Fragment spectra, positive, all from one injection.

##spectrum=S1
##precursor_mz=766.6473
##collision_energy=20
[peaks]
m/z = 107.0872 height = 195
m/z = 109.1009 height = 400 ion = C8H13+
m/z = 111.1175 height = 72 ion = C8H15+
m/z = 121.1002 height = 240 ion = C9H13+
m/z = 123.1180 height = 312 ion = C9H15+
m/z = 135.1162 height = 255 ion = C10H15+
m/z = 137.1322 height = 224 ion = C10H17+
m/z = 149.1272 height = 137
m/z = 149.1350 height = 276
m/z = 151.0760 height = 999 ion = C9H11O2+
m/z = 152.0834 height = 84
m/z = 159.1176 height = 92 ion = C12H15+
m/z = 161.1332 height = 91 ion = C12H17+
m/z = 163.1406 height = 101
m/z = 163.1492 height = 150 ion = C12H19+
m/z = 165.0917 height = 78 ion = C10H13O2+
m/z = 175.1473 height = 104 ion = C13H19+
m/z = 177.1644 height = 143 ion = C13H21+
m/z = 189.0941 height = 78
m/z = 189.1641 height = 128 ion = C14H21+
m/z = 191.1068 height = 151 ion = C12H15O2+
m/z = 203.1064 height = 91 ion = C13H15O2+
m/z = 203.1806 height = 217 ion = C15H23+
m/z = 205.1219 height = 79 ion = C13H17O2+
m/z = 217.1244 height = 113
m/z = 217.1907 height = 74
m/z = 229.1264 height = 82
m/z = 231.2135 height = 94
Interpretation: C53H84NO2+; most likely C53H80O2 as [M+NH4]+. No structure assigned. RT = 476 s.
Structure candidates for C53H80O2 [M+NH4]+, most likely first: Plastoquinone, CC(C)=CCCC(C)=CCCC(C)=CCCC(C)=CCCC(C)=CCCC(C)=CCCC(C)=CCCC(C)=CCCC(C)=CCC1=CC(=O)C(C)=C(C)C1=O (46%); CC(C)=CCCC(C)=CCCC(C)=CCCC(C)=CCCC(C)=CCCC=C(C)CCC(C)=CCCC(C)=CCCC(C)=CCC1=CC(=O)C(C)=C(C)C1=O (4%); something else (50%)

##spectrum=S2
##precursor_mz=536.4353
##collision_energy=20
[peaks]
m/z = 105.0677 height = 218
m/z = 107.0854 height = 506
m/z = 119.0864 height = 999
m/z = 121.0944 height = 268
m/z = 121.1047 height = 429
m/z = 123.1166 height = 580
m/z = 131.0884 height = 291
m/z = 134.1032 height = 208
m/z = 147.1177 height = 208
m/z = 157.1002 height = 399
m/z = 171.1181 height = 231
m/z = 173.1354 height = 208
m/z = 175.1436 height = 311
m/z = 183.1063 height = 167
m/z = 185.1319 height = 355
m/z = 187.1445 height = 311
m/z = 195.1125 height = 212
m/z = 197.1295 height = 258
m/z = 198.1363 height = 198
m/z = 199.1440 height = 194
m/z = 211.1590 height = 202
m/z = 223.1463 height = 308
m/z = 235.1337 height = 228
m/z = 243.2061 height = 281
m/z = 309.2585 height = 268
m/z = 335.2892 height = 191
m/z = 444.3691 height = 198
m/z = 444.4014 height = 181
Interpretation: By mass alone: 171.1181 C13H15+, 147.1177 C11H15+, 123.1166 C9H15+, 119.0864 C9H11+, 107.0854 C8H11+. RT = 476 s

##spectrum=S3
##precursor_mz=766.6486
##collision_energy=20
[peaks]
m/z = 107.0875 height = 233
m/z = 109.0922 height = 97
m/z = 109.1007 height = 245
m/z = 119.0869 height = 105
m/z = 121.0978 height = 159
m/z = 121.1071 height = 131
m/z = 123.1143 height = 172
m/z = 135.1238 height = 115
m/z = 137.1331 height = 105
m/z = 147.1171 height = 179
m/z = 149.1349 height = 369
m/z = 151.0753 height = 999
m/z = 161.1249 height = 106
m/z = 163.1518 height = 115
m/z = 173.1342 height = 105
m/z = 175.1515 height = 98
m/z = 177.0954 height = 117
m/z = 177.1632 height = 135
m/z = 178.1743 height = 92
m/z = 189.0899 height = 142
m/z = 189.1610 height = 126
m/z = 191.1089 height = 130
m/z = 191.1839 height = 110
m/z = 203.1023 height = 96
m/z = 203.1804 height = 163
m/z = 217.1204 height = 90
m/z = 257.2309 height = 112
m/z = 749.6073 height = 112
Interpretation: Tentative composition C53H84NO2+. A better scan would help confirm this. RT = 477 s

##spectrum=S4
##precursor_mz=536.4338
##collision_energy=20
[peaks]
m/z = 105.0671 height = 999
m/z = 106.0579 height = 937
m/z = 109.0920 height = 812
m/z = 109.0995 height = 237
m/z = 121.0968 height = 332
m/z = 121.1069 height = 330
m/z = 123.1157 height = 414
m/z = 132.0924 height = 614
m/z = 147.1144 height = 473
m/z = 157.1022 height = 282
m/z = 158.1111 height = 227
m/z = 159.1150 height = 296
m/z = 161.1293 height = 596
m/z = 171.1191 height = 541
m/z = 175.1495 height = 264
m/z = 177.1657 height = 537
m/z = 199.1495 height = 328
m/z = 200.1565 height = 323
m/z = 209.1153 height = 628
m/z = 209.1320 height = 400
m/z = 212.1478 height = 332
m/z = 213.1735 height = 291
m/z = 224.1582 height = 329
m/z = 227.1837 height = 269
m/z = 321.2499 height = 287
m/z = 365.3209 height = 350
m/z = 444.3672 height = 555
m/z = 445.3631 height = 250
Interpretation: By mass alone: 157.1022 C12H13+. RT = 477 s

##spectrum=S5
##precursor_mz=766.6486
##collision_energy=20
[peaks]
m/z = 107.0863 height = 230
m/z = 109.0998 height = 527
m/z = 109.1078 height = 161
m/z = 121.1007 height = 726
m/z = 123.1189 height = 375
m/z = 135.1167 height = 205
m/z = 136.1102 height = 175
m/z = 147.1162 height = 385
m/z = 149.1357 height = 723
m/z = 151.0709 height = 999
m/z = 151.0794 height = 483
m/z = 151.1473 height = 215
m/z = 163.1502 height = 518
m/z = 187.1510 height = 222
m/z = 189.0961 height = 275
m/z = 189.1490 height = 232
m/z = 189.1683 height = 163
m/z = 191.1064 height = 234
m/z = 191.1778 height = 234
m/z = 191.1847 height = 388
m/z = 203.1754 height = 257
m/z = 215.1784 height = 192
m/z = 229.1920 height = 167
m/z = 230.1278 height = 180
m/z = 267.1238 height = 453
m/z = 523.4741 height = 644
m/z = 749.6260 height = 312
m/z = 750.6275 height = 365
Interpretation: Tentative composition C53H84NO2+. A better scan would help confirm this. Much of the strong signal is not assigned to this ion. RT = 477 s

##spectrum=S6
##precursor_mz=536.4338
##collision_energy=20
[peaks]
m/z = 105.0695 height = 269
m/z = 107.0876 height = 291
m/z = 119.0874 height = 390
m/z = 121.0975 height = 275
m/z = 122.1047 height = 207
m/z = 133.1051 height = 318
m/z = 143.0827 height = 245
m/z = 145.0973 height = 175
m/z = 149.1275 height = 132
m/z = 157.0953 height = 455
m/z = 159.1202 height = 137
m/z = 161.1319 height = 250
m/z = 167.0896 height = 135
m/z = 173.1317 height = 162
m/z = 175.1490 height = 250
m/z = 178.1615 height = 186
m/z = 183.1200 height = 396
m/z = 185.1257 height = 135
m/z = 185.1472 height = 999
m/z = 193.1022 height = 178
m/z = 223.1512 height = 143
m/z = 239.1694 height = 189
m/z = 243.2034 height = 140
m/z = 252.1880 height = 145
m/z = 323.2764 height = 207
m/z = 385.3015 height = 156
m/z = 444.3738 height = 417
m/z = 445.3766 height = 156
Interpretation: By mass alone: 149.1275 C6H17N2O2+, 105.0695 C8H9+. RT = 478 s

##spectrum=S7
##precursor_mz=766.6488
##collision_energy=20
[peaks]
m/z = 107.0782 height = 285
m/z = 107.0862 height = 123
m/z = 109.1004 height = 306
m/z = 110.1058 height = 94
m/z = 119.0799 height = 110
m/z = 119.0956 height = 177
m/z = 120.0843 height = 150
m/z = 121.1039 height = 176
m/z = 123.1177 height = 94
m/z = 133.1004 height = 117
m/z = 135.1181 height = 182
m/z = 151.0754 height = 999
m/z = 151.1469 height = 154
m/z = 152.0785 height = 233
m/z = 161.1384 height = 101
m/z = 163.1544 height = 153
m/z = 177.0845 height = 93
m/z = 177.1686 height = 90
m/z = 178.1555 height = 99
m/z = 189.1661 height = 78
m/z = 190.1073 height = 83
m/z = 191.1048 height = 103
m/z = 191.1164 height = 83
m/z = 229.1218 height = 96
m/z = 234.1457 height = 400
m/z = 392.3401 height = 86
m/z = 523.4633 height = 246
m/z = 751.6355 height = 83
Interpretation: Tentative composition C53H84NO2+. A better scan would help confirm this. RT = 479 s

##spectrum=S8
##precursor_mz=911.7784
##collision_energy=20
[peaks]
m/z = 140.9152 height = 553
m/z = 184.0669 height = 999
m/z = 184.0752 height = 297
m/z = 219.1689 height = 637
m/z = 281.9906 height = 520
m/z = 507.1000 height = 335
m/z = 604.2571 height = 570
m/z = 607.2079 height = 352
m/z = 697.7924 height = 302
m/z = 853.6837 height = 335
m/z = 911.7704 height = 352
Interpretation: Composition C57H103N2O6+; not identified further. Another ion of the same compound would help confirm this. RT = 479 s

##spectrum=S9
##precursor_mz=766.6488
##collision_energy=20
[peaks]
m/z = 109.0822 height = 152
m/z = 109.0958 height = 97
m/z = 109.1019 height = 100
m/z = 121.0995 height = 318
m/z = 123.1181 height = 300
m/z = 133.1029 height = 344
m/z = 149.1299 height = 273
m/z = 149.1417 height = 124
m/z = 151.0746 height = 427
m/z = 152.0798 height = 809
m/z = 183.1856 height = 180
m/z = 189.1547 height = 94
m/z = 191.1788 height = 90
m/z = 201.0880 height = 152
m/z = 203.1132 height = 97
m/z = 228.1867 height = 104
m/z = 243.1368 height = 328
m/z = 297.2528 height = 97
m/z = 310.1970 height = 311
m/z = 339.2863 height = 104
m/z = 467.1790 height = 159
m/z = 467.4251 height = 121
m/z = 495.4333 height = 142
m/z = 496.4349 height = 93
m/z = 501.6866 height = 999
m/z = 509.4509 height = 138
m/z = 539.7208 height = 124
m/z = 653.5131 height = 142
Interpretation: Tentative composition C53H84NO2+. A better scan would help confirm this. Much of the strong signal is not assigned to this ion. RT = 479 s

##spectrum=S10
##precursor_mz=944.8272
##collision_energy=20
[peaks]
m/z = 109.0286 height = 81 ion = C6H5O2+
m/z = 109.0933 height = 24
m/z = 109.1059 height = 27
m/z = 127.0398 height = 117 ion = C6H7O3+
m/z = 128.0412 height = 49
m/z = 135.1188 height = 40
m/z = 145.0514 height = 31
m/z = 147.1178 height = 44 ion = C11H15+
m/z = 149.1342 height = 67
m/z = 161.1311 height = 78
m/z = 162.1314 height = 26
m/z = 217.2003 height = 33
m/z = 230.1978 height = 33
m/z = 333.3500 height = 24
m/z = 351.3562 height = 120
m/z = 369.3669 height = 43
m/z = 397.3795 height = 999
m/z = 398.3750 height = 119
m/z = 398.3888 height = 205
m/z = 453.3802 height = 25
m/z = 477.3893 height = 29
m/z = 478.4016 height = 27
m/z = 495.3992 height = 112 ion = C37H51+
m/z = 495.4197 height = 33
m/z = 497.4016 height = 26
m/z = 513.4152 height = 482 ion = C30H57O6+
m/z = 514.4178 height = 168
m/z = 526.5102 height = 27
Interpretation: C59H110NO7+; most likely C59H106O7 as [M+NH4]+. No structure assigned. Likely class: Steroids and steroid derivatives. RT = 479 s.
Structure candidates for C59H106O7 [M+NH4]+, most likely first: CCCCCCCCCCCCCCCCCCCCCCCC(=O)OCC1OC(OC2CCC3(C)C(=CCC4C3CCC3(C)C(C(C)CCC(CC)C(C)C)CCC43)C2)C(O)C(O)C1O (8%); CCCCCCCCCCCCCCCCCCCCCCCCC(=O)OCC1OC(OC2CCC3(C)C(=CCC4C3CCC3(C)C(C(C)CCC(C)C(C)C)CCC43)C2)C(O)C(O)C1O (4%); something else (88%)

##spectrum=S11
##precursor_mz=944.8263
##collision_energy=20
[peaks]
m/z = 109.1018 height = 87 ion = C8H13+
m/z = 111.1206 height = 67
m/z = 123.1076 height = 47
m/z = 127.0386 height = 113 ion = C6H7O3+
m/z = 145.0453 height = 58
m/z = 149.1234 height = 123
m/z = 157.1010 height = 55 ion = C12H13+
m/z = 161.1247 height = 51
m/z = 161.1400 height = 60
m/z = 175.1465 height = 73
m/z = 179.1745 height = 68
m/z = 235.2435 height = 51 ion = C17H31+
m/z = 261.2517 height = 48
m/z = 351.3565 height = 89
m/z = 369.3744 height = 60 ion = C24H49O2+
m/z = 384.3801 height = 104
m/z = 397.3587 height = 272
m/z = 397.3840 height = 999 ion = C29H49+
m/z = 398.3828 height = 443
m/z = 403.1102 height = 61
m/z = 495.4009 height = 195
m/z = 496.4005 height = 98 ion = C29H54NO5+
m/z = 513.3704 height = 46 ion = C36H49O2+
m/z = 513.4152 height = 913 ion = C30H57O6+
m/z = 514.4122 height = 221 ion = C29H56NO6+
m/z = 514.4409 height = 140 ion = C37H56N+
m/z = 576.7164 height = 111
m/z = 639.5498 height = 282
Interpretation: Tentative composition C59H110NO7+. RT = 480 s

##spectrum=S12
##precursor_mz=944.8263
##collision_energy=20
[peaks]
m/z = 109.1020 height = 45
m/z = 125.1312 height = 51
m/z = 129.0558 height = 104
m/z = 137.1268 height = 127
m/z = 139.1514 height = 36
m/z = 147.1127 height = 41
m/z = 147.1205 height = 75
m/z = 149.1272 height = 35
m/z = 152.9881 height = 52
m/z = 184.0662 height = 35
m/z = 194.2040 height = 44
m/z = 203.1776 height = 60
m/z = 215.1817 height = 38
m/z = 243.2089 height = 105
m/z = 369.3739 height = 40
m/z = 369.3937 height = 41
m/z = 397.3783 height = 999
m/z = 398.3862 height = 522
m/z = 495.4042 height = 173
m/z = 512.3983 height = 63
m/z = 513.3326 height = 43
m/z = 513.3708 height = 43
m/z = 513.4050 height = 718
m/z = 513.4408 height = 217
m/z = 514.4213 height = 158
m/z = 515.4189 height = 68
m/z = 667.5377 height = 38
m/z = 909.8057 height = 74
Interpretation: Tentative composition C59H110NO7+. Much of the strong signal is not assigned to this ion. RT = 481 s

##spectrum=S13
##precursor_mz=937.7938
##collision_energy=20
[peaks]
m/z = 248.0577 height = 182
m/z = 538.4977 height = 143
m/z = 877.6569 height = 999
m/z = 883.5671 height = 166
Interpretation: Composition C59H105N2O6+; not identified further. Another ion of the same compound would help confirm this. Much of the strong signal is not assigned to this ion. RT = 482 s

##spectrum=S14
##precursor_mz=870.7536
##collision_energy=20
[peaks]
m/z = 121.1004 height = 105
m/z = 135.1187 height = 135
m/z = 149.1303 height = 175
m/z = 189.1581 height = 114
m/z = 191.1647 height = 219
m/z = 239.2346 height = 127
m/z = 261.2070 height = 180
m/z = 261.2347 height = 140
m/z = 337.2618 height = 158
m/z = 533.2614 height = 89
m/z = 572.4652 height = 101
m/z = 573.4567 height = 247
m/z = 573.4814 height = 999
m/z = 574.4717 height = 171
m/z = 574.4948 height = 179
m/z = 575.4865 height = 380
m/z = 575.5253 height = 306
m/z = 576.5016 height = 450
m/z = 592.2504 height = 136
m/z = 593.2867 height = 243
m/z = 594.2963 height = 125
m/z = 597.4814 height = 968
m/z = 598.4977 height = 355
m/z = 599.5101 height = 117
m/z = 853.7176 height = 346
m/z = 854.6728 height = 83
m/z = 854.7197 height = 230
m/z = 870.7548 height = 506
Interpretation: Tentative composition C55H100NO6+. A better scan would help confirm this. RT = 483 s

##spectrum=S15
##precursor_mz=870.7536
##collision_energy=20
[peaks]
m/z = 135.1204 height = 167
m/z = 147.1187 height = 156
m/z = 173.1328 height = 155 ion = C13H17+
m/z = 184.0739 height = 210
m/z = 243.2176 height = 169
m/z = 313.2767 height = 127
m/z = 319.2689 height = 103
m/z = 407.8855 height = 114
m/z = 442.9894 height = 142
m/z = 527.4511 height = 243
m/z = 533.2462 height = 566
m/z = 533.2723 height = 110
m/z = 534.2729 height = 298
m/z = 573.4700 height = 358
m/z = 573.5025 height = 550
m/z = 574.4939 height = 177
m/z = 575.4774 height = 347
m/z = 575.5101 height = 706
m/z = 575.6320 height = 199
m/z = 576.5034 height = 169 ion = C36H66NO4+
m/z = 592.2864 height = 364
m/z = 593.2711 height = 537
m/z = 597.4799 height = 999
m/z = 598.4783 height = 499 ion = C38H64NO4+
m/z = 598.5068 height = 261 ion = C35H68NO6+
m/z = 599.5164 height = 113
m/z = 853.7421 height = 144
m/z = 870.7600 height = 482 ion = C55H100NO6+ (precursor)
Interpretation: Tentative composition C55H100NO6+. Likely class: Glycerolipids. RT = 483 s

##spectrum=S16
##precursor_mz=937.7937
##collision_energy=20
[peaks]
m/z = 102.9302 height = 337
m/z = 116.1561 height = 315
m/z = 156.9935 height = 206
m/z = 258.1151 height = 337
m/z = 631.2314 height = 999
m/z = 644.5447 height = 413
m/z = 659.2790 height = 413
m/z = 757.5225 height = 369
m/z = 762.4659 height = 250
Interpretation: Composition C59H105N2O6+; not identified further. Another ion of the same compound would help confirm this. Much of the strong signal is not assigned to this ion. RT = 484 s

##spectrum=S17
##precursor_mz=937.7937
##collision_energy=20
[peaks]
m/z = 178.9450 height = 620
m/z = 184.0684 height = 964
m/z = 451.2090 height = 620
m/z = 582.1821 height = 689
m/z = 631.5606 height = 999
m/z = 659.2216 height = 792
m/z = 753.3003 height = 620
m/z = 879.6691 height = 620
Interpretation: Composition C59H105N2O6+; not identified further. Another ion of the same compound would help confirm this. Much of the strong signal is not assigned to this ion. RT = 484 s

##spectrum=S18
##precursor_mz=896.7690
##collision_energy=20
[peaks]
m/z = 109.1013 height = 141 ion = C8H13+
m/z = 113.0943 height = 78
m/z = 123.1174 height = 79 ion = C9H15+
m/z = 135.1157 height = 57 ion = C10H15+
m/z = 149.1323 height = 100 ion = C11H17+
m/z = 159.1271 height = 68
m/z = 173.1367 height = 59
m/z = 226.1086 height = 162 ion = C11H16NO4+
m/z = 261.2212 height = 204 ion = C18H29O+
m/z = 317.2422 height = 114
m/z = 595.4517 height = 195
m/z = 595.4803 height = 215
m/z = 597.4850 height = 623 ion = C39H65O4+
m/z = 598.4572 height = 56
m/z = 598.4991 height = 228
m/z = 599.5054 height = 879 ion = C39H67O4+
m/z = 600.4823 height = 244
m/z = 600.5098 height = 226
m/z = 601.5141 height = 999
m/z = 601.5396 height = 273 ion = C36H73O6+
m/z = 601.6675 height = 71 ion = C43H85+
m/z = 602.5121 height = 625 ion = C38H68NO4+
m/z = 603.5270 height = 85
m/z = 879.7376 height = 100 ion = C57H99O6+ (NH3 lost)
m/z = 879.7737 height = 58
m/z = 880.7598 height = 101
m/z = 881.7562 height = 58
m/z = 896.7669 height = 481 ion = C57H102NO6+ (precursor)
Interpretation: Composition C57H102NO6+; not identified further. Likely class: Glycerolipids. RT = 486 s

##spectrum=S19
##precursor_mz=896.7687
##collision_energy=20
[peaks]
m/z = 107.0846 height = 59 ion = C8H11+
m/z = 119.0790 height = 53
m/z = 121.1040 height = 74
m/z = 149.1334 height = 31
m/z = 175.1472 height = 44 ion = C13H19+
m/z = 261.2246 height = 233
m/z = 265.2539 height = 40 ion = C18H33O+
m/z = 275.1924 height = 39
m/z = 303.2407 height = 31
m/z = 317.2350 height = 45
m/z = 317.2488 height = 73 ion = C21H33O2+
m/z = 318.2418 height = 64 ion = C20H32NO2+
m/z = 341.3065 height = 33
m/z = 427.3891 height = 31
m/z = 488.3566 height = 40
m/z = 595.4581 height = 163
m/z = 595.4892 height = 317 ion = C36H67O6+
m/z = 596.4752 height = 234
m/z = 597.4512 height = 70 ion = C38H61O5+
m/z = 597.4805 height = 185
m/z = 598.4966 height = 116
m/z = 599.5067 height = 190 ion = C39H67O4+
m/z = 600.4987 height = 51 ion = C38H66NO4+
m/z = 601.5162 height = 999 ion = C39H69O4+
m/z = 602.5209 height = 357
m/z = 604.8286 height = 69
m/z = 879.7208 height = 69
m/z = 879.7584 height = 98
Interpretation: Tentative composition C57H102NO6+. RT = 487 s

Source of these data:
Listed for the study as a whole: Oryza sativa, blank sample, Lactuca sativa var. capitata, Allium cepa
Mass spectrometer: Waters Xevo G2 Q-Tof
Sample metadata: growth med: soil (promix and vermiculite); tissue: leaf, stem; organism: Basella alba
Study: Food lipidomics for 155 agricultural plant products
